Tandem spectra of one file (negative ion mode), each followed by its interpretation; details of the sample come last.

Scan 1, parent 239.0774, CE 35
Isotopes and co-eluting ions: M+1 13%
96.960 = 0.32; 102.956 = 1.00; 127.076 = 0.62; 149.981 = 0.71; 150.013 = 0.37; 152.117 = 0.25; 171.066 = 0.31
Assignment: Ion formula probably C8H15O8-. A better scan would help confirm this. Much of the strong signal is not assigned to this ion. RT 487 s.

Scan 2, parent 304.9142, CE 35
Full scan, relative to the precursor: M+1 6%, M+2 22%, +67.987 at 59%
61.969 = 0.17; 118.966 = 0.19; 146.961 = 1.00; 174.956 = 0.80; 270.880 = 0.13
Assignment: Likely inorganic or metal-containing ion. RT 492 s.

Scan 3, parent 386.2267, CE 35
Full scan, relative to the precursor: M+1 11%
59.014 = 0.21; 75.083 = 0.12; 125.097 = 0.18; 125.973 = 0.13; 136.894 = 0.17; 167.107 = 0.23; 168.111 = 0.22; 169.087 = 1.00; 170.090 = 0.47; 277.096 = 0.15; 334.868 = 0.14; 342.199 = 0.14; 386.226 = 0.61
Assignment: C20H33O7-; most likely C20H34O7 as [M-H]-. No structure assigned. Likely class: Fatty Acyls. The selected precursor is its M+1 isotope peak. RT 547 s.

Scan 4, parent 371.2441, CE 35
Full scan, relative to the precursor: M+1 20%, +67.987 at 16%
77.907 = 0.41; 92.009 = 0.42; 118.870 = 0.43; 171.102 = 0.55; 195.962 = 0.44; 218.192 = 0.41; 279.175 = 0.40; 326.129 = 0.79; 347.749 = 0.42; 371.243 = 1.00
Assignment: Ion formula C20H35O6-; adduct and structure open. A better scan would help confirm this. Much of the strong signal is not assigned to this ion. RT 554 s.

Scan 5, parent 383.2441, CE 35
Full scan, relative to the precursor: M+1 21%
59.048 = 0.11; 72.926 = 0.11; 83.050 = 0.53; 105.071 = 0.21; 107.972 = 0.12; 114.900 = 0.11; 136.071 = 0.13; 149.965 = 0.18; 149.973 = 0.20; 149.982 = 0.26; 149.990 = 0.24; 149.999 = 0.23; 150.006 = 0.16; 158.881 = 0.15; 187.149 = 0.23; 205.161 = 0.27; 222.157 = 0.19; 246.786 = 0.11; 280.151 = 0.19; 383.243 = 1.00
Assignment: Ion formula probably C21H35O6-. Much of the strong signal is not assigned to this ion. RT 562 s.

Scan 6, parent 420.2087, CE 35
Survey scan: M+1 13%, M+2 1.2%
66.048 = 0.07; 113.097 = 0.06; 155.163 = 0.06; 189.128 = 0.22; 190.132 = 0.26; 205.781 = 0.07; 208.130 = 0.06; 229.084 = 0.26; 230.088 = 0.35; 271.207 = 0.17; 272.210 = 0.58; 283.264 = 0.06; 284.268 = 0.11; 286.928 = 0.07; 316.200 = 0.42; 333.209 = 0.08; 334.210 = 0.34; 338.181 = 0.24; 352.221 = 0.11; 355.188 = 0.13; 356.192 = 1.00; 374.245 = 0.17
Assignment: Precursor loses CH2O2 + H2O to 356.192. RT 563 s.

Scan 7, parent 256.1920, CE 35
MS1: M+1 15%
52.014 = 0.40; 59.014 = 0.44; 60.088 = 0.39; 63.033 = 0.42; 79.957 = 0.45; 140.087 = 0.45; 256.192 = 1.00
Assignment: Ion formula C14H26NO3-; adduct and structure open. A better scan would help confirm this. RT 574 s.

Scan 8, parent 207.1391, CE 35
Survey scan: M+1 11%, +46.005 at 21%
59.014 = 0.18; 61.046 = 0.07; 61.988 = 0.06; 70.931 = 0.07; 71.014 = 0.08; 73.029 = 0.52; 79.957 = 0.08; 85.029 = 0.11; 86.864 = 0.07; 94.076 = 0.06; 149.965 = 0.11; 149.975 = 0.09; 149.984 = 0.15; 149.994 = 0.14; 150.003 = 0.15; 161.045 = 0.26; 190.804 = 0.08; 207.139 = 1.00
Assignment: Ion formula C13H19O2-; adduct and structure open. A better scan would help confirm this. RT 574 s.

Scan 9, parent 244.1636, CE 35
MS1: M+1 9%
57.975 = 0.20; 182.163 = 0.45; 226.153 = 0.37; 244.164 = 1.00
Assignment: Ion formula C13H23O4-; adduct and structure open. The selected precursor is its M+1 isotope peak. RT 582 s.

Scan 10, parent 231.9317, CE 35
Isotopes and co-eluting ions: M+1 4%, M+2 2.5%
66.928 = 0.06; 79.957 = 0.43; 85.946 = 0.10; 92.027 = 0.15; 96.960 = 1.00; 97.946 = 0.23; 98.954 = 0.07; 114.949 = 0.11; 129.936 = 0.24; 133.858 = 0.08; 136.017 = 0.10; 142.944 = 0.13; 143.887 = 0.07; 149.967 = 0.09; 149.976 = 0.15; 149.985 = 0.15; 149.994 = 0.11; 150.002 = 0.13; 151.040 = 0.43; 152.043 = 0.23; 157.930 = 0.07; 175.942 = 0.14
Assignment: Likely inorganic or metal-containing ion. A better scan would help confirm this. RT 601 s.

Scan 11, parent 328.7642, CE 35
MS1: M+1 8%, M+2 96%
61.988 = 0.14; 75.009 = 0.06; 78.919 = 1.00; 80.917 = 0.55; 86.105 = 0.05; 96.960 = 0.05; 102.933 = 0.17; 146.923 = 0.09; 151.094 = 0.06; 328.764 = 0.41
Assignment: Likely inorganic or metal-containing ion. RT 602 s.

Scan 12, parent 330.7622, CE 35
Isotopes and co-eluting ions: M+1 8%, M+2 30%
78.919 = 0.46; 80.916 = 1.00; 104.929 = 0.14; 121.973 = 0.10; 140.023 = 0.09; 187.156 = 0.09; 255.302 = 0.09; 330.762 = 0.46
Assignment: Likely inorganic or metal-containing ion. RT 604 s.

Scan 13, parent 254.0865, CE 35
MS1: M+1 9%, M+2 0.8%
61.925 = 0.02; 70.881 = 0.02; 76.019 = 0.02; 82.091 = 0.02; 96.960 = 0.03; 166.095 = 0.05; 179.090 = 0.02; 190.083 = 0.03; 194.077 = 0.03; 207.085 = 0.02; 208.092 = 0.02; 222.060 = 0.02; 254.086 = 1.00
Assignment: Ion formula C11H13N2O5-; adduct and structure open. The selected precursor is its M+1 isotope peak. RT 604 s.

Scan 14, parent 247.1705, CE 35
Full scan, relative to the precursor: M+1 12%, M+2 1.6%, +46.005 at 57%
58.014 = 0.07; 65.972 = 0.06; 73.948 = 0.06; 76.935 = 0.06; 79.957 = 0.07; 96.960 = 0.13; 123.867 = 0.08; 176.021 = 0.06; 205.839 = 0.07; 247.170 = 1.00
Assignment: Ion formula probably C16H23O2-. Another ion of the same compound would help confirm this. RT 611 s.

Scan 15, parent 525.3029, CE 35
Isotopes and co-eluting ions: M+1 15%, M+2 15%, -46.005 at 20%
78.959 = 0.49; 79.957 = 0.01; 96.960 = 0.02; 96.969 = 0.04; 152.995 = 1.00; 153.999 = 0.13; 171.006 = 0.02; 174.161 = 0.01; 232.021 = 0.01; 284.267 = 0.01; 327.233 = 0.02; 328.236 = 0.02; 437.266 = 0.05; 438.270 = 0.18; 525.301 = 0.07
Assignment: Ion formula C24H47NO9P-; adduct and structure open. The selected precursor is its M+1 isotope peak. RT 617 s.

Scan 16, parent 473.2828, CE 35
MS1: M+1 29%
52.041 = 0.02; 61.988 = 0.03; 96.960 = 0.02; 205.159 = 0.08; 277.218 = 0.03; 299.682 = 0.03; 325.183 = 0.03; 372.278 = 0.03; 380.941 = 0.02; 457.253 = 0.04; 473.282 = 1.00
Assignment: Ion formula probably C28H42O4P-. The call may need more than this one scan. RT 622 s.

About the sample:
Species: Homo sapiens
Mass spectrometer: Thermo Fusion Tribrid Orbitrap
Run details: material: colon biopsy; treatment: none (non-IBD control); clinical group: non-IBD control; factor: Control; chromatography: Reversed phase; ACQUITY UPLC CSH C18 (100 x 1 mm, 1.7 um); sample source: Biopsy
Title: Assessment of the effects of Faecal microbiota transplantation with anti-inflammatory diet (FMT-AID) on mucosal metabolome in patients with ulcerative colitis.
